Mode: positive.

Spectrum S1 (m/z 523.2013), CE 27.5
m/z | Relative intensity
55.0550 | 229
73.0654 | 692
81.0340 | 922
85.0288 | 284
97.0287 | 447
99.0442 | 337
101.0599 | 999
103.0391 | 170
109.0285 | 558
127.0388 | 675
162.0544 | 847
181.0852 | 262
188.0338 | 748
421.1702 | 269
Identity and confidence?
Best ion formula, uncertain: C22H35O14+.
Candidates for C22H34O14 [M+H]+, with the chance of each: 22% COC1OC(COC(C)=O)C(OC2OC(COC(C)=O)C(C)C(O)C2OC(C)=O)C(O)C1OC(C)=O | 78% none of these
Peaks: m/z 421.1702 C18H29O11+ | m/z 181.0852 C10H13O3+ | m/z 127.0388 C6H7O3+ | m/z 109.0285 C6H5O2+ | m/z 103.0391 C4H7O3+ | m/z 101.0599 C5H9O2+ | m/z 99.0442 C5H7O2+ | m/z 97.0287 C5H5O2+ | m/z 85.0288 C4H5O2+ | m/z 81.0340 C5H5O+ | m/z 73.0654 C4H9O+ | m/z 55.0550 C4H7+

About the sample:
Study organism: Oryza sativa
Mass spectrometer: Q Exactive
Data set: Reference metabolome of Oryza sativa, several tissues, redundant spectra removed
